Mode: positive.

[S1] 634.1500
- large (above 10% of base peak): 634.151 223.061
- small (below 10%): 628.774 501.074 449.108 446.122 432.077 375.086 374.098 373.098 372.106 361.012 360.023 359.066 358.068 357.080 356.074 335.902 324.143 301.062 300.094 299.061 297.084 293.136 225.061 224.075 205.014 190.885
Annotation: Best ion formula, uncertain: C27H30NaO16+. The selected precursor is its M+1 isotope peak. Observed at 345 s.

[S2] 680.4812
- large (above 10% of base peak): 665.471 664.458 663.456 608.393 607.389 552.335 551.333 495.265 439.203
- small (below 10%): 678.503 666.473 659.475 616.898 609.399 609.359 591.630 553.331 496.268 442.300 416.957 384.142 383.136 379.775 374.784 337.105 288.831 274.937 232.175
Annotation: [M+NH4]+ of C42H63O4P; best candidate, uncertain: Tris(2,4-di-tert-butylphenyl)phosphate, CC(C)(C)c1ccc(OP(=O)(Oc2ccc(C(C)(C)C)cc2C(C)(C)C)Oc2ccc(C(C)(C)C)cc2C(C)(C)C)c(C(C)(C)C)c1. Observed at 379 s.
Ranked candidates for C42H63O4P [M+NH4]+: Tris(2,4-di-tert-butylphenyl)phosphate, CC(C)(C)c1ccc(OP(=O)(Oc2ccc(C(C)(C)C)cc2C(C)(C)C)Oc2ccc(C(C)(C)C)cc2C(C)(C)C)c(C(C)(C)C)c1 0.61; not listed 0.39
Peak assignments: 383.136 C22H24O4P+; 439.203 C26H32O4P+; 495.265 C30H40O4P+ (C12H27N lost); 607.389 C38H56O4P+ (C4H11N lost); 663.456 C42H64O4P+ (NH3 lost)

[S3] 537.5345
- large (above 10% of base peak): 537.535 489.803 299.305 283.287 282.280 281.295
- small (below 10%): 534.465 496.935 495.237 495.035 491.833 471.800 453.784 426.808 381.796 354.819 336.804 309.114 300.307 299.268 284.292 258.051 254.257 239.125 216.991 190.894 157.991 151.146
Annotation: [M+H]+ of C34H68N2O2; a weak lead is N-[2-(hexadecanoylamino)ethyl]hexadecanamide, CCCCCCCCCCCCCCCC(=O)NCCNC(=O)CCCCCCCCCCCCCCC or something close to it. A better scan would help confirm this. Observed at 357 s.
Ranked candidates for C34H68N2O2 [M+H]+: N-[2-(hexadecanoylamino)ethyl]hexadecanamide, CCCCCCCCCCCCCCCC(=O)NCCNC(=O)CCCCCCCCCCCCCCC 0.63; not listed 0.37
Peak assignments: 281.295 C18H37N2+; 282.280 C18H36NO+; 299.268 C17H35N2O2+; 299.305 C18H39N2O+; 537.535 C34H69N2O2+ (precursor)

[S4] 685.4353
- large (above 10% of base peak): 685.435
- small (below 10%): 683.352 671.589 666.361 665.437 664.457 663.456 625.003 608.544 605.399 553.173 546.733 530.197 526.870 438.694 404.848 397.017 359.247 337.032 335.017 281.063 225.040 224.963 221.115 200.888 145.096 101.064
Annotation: Best ion formula, uncertain: C42H63NaO4P+. Another ion of the same compound would help confirm this. Observed at 377 s.

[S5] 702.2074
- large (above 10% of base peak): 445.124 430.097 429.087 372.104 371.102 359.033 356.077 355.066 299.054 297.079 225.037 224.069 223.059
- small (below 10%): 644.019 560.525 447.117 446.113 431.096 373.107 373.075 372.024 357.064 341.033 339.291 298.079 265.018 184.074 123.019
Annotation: Likely siloxane background ion. A better scan would help confirm this. Observed at 365 s.

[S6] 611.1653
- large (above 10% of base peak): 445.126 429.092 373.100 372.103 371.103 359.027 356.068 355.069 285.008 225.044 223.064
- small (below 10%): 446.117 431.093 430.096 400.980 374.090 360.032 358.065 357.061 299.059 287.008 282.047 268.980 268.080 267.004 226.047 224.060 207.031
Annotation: Likely siloxane background ion. Observed at 344 s.

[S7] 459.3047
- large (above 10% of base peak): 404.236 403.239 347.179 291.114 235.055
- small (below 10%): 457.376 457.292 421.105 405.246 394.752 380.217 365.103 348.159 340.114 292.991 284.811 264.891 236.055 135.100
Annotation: Composition C28H44O3P+; not identified further. A better scan would help confirm this. Observed at 358 s.

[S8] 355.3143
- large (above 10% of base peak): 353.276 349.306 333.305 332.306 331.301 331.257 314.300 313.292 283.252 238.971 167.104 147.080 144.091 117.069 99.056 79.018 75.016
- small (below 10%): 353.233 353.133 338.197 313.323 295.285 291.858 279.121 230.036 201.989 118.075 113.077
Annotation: No annotation. Observed at 338 s.

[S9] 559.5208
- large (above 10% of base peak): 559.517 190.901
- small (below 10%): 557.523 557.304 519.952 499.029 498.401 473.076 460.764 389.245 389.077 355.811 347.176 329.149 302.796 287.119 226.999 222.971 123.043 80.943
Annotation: Best ion formula, uncertain: C34H68N2NaO2+. Another ion of the same compound would help confirm this. Observed at 357 s.

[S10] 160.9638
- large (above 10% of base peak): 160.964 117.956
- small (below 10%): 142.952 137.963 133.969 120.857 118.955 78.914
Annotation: Likely inorganic or metal-containing ion. Observed at 389 s.

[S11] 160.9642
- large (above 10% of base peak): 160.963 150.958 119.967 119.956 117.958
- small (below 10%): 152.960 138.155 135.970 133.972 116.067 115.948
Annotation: Likely inorganic or metal-containing ion. A better scan would help confirm this. Observed at 367 s.

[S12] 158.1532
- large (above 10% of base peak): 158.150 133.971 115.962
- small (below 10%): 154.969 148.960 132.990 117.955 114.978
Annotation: Likely inorganic or metal-containing ion. A better scan would help confirm this. Observed at 367 s.

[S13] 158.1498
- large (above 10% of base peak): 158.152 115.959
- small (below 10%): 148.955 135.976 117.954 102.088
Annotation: Likely inorganic or metal-containing ion. A better scan would help confirm this. Observed at 373 s.

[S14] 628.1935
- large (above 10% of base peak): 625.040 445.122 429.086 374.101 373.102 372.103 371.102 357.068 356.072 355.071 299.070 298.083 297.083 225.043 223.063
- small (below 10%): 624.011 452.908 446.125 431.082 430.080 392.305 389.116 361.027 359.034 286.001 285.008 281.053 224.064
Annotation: Likely siloxane background ion. Observed at 345 s.

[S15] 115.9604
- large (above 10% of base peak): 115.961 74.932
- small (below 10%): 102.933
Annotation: Likely inorganic or metal-containing ion. A better scan would help confirm this. Observed at 361 s.

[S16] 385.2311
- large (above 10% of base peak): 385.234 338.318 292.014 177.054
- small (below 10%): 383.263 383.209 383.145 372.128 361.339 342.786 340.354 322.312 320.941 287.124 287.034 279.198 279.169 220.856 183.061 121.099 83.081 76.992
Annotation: Composition C22H34NaO4+; not identified further. Another ion of the same compound would help confirm this. Observed at 335 s.

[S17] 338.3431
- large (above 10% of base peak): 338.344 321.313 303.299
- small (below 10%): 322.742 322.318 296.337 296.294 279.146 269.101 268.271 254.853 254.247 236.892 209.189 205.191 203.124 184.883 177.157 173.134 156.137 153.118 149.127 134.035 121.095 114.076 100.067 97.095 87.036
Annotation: Composition C22H44NO+; not identified further. A better scan would help confirm this. Observed at 356 s.

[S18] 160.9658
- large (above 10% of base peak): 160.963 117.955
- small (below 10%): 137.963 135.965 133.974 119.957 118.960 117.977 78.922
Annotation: Likely inorganic or metal-containing ion. Observed at 369 s.

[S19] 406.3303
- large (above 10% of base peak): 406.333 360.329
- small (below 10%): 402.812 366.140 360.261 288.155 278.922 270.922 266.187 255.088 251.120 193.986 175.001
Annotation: Best ion formula, uncertain: C25H44NO3+. A better scan would help confirm this. Observed at 329 s.

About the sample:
MS platform: maXis
This injection: run type: blank
Data set: DrugMetabolism
